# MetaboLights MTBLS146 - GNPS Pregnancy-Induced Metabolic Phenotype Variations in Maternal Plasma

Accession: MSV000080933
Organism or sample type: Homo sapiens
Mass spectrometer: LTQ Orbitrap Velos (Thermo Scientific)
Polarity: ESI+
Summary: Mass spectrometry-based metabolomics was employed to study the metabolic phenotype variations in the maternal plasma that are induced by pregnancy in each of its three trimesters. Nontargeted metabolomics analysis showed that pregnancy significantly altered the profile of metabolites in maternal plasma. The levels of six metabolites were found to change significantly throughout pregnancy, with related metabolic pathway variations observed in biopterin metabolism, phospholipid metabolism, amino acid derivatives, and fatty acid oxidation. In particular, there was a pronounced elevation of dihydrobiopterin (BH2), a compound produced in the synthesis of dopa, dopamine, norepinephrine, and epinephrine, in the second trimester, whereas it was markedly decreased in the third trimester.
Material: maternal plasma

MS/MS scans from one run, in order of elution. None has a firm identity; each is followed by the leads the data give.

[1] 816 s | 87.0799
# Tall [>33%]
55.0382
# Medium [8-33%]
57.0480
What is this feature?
Tentative composition C5H11O+. This scan alone may not settle the call. Some main peaks are unassigned, so the spectrum may be mixed.

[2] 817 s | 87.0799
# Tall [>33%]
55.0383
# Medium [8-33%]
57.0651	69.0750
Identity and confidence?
The ion is C5H11O+. This scan alone may not settle the call. Some main peaks are unassigned, so the spectrum may be mixed.

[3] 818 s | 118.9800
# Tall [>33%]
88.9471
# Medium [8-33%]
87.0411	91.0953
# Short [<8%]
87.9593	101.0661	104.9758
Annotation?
Likely inorganic or metal-containing ion. This scan alone may not settle the call.

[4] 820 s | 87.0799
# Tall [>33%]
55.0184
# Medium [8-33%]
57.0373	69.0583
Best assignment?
Tentative composition C5H11O+. This scan alone may not settle the call. Some main peaks are unassigned, so the spectrum may be mixed.

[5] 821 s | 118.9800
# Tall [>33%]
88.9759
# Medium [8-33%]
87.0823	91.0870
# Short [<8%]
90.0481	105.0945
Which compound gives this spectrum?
Likely inorganic or metal-containing ion. This scan alone may not settle the call.

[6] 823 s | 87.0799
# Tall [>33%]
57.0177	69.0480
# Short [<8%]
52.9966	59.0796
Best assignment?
Tentative composition C5H11O+. This scan alone may not settle the call. Some main peaks are unassigned, so the spectrum may be mixed.

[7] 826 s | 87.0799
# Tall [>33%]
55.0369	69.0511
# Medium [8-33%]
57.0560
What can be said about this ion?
Tentative composition C5H11O+. This scan alone may not settle the call. Some main peaks are unassigned, so the spectrum may be mixed.

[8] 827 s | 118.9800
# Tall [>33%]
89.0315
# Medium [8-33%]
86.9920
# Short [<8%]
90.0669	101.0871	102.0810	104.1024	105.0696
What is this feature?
Likely inorganic or metal-containing ion. This scan alone may not settle the call.

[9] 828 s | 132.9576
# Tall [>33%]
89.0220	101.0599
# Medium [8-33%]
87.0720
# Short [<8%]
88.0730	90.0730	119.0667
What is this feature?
Likely inorganic or metal-containing ion. This scan alone may not settle the call.

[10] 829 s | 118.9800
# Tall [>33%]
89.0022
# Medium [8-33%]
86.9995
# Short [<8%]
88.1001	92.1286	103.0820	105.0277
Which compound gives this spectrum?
Likely inorganic or metal-containing ion. This scan alone may not settle the call.

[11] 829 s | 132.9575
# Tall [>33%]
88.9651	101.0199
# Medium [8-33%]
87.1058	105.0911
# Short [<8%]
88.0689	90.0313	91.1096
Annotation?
Likely inorganic or metal-containing ion. This scan alone may not settle the call.

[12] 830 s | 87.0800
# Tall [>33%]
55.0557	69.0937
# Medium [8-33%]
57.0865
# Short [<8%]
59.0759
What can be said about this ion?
Ion C5H11O+, likely [M+H]+ of C5H10O; structure open. This scan alone may not settle the call.
Peaks:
  m/z 55.0557 C4H7+ (loss of CH4O)
Chance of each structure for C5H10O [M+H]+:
  2-Pentanone, CCCC(C)=O (0.30)
  2-methylbutanal, CCC(C)C=O (0.03)
  not listed (0.67)

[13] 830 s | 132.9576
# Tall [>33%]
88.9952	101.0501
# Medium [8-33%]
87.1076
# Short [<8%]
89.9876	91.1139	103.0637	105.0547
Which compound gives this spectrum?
Likely inorganic or metal-containing ion. This scan alone may not settle the call.

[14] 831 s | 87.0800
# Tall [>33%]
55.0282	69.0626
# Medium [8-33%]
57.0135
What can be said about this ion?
Tentative composition C5H11O+. This scan alone may not settle the call. Some main peaks are unassigned, so the spectrum may be mixed.

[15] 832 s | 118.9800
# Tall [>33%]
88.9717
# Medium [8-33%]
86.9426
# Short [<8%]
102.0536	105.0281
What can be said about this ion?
Likely inorganic or metal-containing ion. This scan alone may not settle the call.
